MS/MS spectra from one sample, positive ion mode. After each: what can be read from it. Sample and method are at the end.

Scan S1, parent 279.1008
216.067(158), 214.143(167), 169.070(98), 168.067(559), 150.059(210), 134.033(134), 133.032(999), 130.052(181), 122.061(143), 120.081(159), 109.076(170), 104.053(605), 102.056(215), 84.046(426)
Likely gamma-Glutamylmethionine, CSCCC(NC(=O)CCC(N)C(=O)O)C(=O)O (C10H18N2O5S, [M+H]+). Likely class: Carboxylic acids and derivatives. Retention 27 s.
Annotated peaks: 168.067: C8H10NO3+; 150.059: C5H12NO2S+ (piece *NC(CCSC)C(=O)O); 133.032: C5H9O2S+ (piece *C(CCSC)C(=O)O); 130.052: C5H8NO3+ (piece *C(=O)CCC(N)C(=O)O); 122.061: C7H8NO+; 120.081: C8H10N+; 109.076: C6H9N2+; 104.053: C4H10NS+; 102.056: C4H8NO2+ (piece *CCC(N)C(=O)O); 84.046: C4H6NO+
Ranked candidates for C10H18N2O5S [M+H]+: gamma-Glutamylmethionine, CSCCC(NC(=O)CCC(N)C(=O)O)C(=O)O, p=0.74; other, p=0.26

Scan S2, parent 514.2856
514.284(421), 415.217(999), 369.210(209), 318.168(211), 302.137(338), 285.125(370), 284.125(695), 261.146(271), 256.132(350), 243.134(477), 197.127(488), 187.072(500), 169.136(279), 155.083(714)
C23H40N5O8+; most likely C23H39N5O8 as [M+H]+. No structure assigned. A better scan would help confirm this. Retention 163 s.
Annotated peaks: 514.284: C23H40N5O8+ (precursor); 415.217: C18H31N4O7+; 318.168: C13H24N3O6+; 302.137: C12H20N3O6+; 284.125: C12H18N3O5+; 261.146: C11H21N2O5+; 243.134: C11H19N2O4+; 187.072: C7H11N2O4+; 155.083: C7H11N2O2+

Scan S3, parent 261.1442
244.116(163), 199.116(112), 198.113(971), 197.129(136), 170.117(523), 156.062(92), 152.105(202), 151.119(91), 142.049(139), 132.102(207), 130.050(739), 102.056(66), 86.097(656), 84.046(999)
Likely gamma-Glutamylleucine, CC(C)CC(NC(=O)CCC(N)C(=O)O)C(=O)O or a close isomer (C11H20N2O5, [M+H]+). Likely class: Carboxylic acids and derivatives. Retention 50 s.
Annotated peaks: 198.113: C10H16NO3+; 197.129: C10H17N2O2+; 142.049: C6H8NO3+; 132.102: C6H14NO2+; 130.050: C5H8NO3+; 102.056: C4H8NO2+; 86.097: C5H12N+; 84.046: C4H6NO+
Ranked candidates for C11H20N2O5 [M+H]+: gamma-Glutamylleucine, CC(C)CC(NC(=O)CCC(N)C(=O)O)C(=O)O, p=0.46; gamma-Glu-Ile, CCC(C)C(NC(=O)CCC(N)C(=O)O)C(=O)O, p=0.05; CC(C)CC(NC(CCC(N)=O)C(=O)O)C(=O)O, p=0.04; Glu-Leu, CC(C)CC(NC(=O)C(N)CCC(=O)O)C(=O)O, p=0.03; other, p=0.42

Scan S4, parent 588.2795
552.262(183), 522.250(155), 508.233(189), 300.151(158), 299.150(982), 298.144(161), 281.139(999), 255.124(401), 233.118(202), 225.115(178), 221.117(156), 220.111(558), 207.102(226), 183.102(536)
Candidate ion formulas, none certain: C24H47NO13P+ (100% of fragment height). Retention 266 s.

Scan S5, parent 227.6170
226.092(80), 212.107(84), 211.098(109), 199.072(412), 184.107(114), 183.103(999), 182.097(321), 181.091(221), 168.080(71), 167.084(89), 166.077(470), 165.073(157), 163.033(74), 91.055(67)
Not annotated. Retention 306 s.

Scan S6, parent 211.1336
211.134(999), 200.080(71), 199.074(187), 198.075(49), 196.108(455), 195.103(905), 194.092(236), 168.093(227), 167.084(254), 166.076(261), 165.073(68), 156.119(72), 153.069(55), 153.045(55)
Tentative composition C12H19O3+. Possibly formed in the source. Retention 254 s.

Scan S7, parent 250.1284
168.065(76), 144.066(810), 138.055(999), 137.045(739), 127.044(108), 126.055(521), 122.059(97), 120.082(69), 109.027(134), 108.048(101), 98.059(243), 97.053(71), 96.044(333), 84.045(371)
[M+H]+ of C10H19NO6; best candidate, uncertain: CCOC1OC(CO)C(O)C(O)C1NC(C)=O. Likely class: Organooxygen compounds. Retention 25 s.
Annotated peaks: 168.065: C8H10NO3+; 144.066: C6H10NO3+; 138.055: C7H8NO2+; 137.045: C4H9O5+; 126.055: C6H8NO2+; 122.059: C7H8NO+; 120.082: C8H10N+; 98.059: C5H8NO+; 96.044: C5H6NO+; 84.045: C4H6NO+
Ranked candidates for C10H19NO6 [M+H]+: CCOC1OC(CO)C(O)C(O)C1NC(C)=O, p=0.59; COC1OC(CO)C(O)C(OC)C1NC(C)=O, p=0.05; other, p=0.36

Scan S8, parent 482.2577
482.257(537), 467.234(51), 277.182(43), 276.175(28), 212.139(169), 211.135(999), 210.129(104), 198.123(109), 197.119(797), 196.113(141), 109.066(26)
No confident match or formula. Retention 348 s.

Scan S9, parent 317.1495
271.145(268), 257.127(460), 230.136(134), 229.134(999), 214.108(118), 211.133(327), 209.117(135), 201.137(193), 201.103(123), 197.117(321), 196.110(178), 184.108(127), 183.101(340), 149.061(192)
C17H21N2O4+; most likely C17H20N2O4 as [M+H]+. No structure assigned. A better scan would help confirm this. Retention 242 s.
Annotated peaks: 271.145: C16H19N2O2+; 229.134: C14H17N2O+; 214.108: C10H16NO4+; 209.117: C12H17O3+; 201.103: C12H13N2O+; 197.117: C11H17O3+; 183.101: C10H15O3+; 149.061: C9H9O2+

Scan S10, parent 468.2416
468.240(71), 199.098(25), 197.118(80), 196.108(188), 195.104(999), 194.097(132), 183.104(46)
Candidate ion formulas, none certain: C22H39NNaO6S+ (100% of fragment height). Retention 310 s.

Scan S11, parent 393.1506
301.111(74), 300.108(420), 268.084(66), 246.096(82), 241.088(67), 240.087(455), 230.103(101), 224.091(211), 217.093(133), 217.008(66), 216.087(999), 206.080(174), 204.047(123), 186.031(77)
Tentative composition C16H21N6O6+. A better scan would help confirm this. Retention 167 s.
Ranked candidates for C16H20N6O6 [M+H]+: COC(=O)NC(C(=O)OC)C(O)Cc1c(C)nc2n(C)c3nc[nH]c3c(=O)n12, p=0.41; other, p=0.59

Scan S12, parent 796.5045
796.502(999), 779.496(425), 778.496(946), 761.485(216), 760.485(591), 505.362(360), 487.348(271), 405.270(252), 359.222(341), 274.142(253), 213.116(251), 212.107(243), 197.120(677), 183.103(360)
Precursor loses H2O to 778.496, 2 H2O to 760.485. Retention 369 s.

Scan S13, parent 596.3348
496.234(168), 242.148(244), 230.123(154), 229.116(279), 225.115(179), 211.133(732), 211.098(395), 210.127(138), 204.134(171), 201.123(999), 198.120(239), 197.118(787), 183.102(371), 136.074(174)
No annotation. Retention 229 s.

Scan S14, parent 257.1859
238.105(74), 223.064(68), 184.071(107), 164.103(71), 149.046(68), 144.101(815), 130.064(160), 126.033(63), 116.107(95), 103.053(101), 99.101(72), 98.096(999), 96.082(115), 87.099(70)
C13H25N2O3+; most likely C13H24N2O3 as [M+H]+. No structure assigned. Likely class: Carboxylic acids and derivatives. Retention 183 s.
Annotated peaks: 144.101: C7H14NO2+; 130.064: C9H8N+; 116.107: C6H14NO+; 98.096: C6H12N+; 96.082: C6H10N+

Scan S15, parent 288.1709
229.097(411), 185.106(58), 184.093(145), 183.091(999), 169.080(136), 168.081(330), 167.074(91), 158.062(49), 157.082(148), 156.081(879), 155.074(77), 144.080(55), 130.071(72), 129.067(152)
Tentative composition C16H22N3O2+. Retention 120 s.
Annotated peaks: 229.097: C13H13N2O2+; 183.091: C12H11N2+; 168.081: C12H10N+; 158.062: C10H8NO+; 156.081: C11H10N+; 144.080: C10H10N+; 129.067: C5H9N2O2+

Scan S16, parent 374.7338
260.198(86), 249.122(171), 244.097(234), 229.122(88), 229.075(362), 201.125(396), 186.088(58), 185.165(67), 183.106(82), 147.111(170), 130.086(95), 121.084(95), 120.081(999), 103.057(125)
Not annotated. Retention 199 s.

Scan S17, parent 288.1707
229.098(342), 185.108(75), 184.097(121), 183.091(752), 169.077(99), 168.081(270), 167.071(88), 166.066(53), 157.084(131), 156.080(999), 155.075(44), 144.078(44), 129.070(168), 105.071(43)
Tentative composition C16H22N3O2+. Retention 156 s.
Annotated peaks: 229.098: C13H13N2O2+; 185.108: C12H13N2+; 183.091: C12H11N2+; 169.077: C11H9N2+; 168.081: C12H10N+; 156.080: C11H10N+; 144.078: C5H10N3O2+; 129.070: C10H9+; 105.071: C8H9+

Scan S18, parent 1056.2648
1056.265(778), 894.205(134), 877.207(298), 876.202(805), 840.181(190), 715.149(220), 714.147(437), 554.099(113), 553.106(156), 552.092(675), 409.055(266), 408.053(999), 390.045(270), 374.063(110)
Precursor loses C6H10O5 to 894.205, C6H12O6 to 876.202. Retention 200 s.

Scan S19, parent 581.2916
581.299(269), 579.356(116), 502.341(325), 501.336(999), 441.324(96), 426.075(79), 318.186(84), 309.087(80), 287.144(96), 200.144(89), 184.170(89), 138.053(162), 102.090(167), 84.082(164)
Precursor loses SO3 to 501.336. By mass alone: 84.082 C5H10N+. Retention 164 s.

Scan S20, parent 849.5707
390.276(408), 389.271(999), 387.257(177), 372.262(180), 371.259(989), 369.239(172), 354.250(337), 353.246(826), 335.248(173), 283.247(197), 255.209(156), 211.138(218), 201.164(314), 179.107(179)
The ion is C48H81O12+. A better scan would help confirm this. Retention 261 s.
Annotated peaks: 389.271: C24H37O4+; 387.257: C24H35O4+; 371.259: C24H35O3+; 353.246: C24H33O2+; 201.164: C15H21+; 179.107: C11H15O2+

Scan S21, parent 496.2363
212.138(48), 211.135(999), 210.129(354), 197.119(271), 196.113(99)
Candidate ion formulas, none certain: C28H34NO7+ (90% of fragment height). If right, neutral C28H33NO7, [M+H]+. If C28H34NO7+: assigned ions: 211.135 C12H19O3+, 210.129 C15H16N+, 197.119 C11H17O3+, 196.113 C14H14N+. Retention 302 s.

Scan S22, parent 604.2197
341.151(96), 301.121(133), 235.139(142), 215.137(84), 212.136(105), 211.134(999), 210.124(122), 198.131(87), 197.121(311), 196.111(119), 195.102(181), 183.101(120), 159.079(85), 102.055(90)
By mass alone: 102.055 C4H8NO2+. Retention 228 s.

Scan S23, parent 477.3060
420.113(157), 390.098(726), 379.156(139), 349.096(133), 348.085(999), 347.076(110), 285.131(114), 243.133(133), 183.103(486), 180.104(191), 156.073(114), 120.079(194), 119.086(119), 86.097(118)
By mass alone: 119.086 C9H11+, 86.097 C5H12N+. Retention 215 s.

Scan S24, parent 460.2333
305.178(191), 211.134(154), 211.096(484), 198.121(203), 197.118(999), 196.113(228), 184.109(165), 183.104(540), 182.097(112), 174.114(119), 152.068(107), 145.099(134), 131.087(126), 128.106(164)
By mass alone: 131.087 C10H11+. Retention 265 s.

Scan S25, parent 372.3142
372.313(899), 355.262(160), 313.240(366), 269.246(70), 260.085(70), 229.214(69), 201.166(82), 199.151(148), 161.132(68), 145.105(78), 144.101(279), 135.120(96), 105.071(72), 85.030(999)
The ion is C21H42NO4+. A better scan would help confirm this. Retention 366 s.

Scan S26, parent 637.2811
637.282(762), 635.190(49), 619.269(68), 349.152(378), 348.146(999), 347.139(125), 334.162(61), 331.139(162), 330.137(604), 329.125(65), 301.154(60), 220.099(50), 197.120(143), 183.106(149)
Candidate ion formulas, none certain: C34H41N2O10+ (91% of fragment height). Retention 296 s.

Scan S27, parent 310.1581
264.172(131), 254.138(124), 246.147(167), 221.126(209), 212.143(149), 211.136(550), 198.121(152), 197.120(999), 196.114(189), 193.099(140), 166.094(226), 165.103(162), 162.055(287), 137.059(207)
Candidate ion formulas, none certain: C18H20N3O2+ (65% of fragment height). Retention 288 s.

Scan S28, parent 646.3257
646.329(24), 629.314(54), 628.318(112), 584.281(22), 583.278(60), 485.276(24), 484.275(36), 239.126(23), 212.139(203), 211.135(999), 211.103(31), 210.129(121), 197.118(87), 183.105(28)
Precursor loses H2O to 628.318. Retention 304 s.

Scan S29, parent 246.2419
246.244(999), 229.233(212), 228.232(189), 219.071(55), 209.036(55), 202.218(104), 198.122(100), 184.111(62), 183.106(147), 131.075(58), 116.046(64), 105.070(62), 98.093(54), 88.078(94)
The ion is C14H32NO2+. A better scan would help confirm this. Retention 271 s.

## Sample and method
Source: Mus musculus
MS platform: impact
Study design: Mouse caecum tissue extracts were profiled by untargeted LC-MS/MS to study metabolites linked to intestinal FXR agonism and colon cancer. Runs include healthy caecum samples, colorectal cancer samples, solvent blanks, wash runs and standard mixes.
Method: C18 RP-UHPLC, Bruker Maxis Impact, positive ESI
Health: healthy
Extract: methanol-water (1:1)
Material: caecum tissue
Dataset: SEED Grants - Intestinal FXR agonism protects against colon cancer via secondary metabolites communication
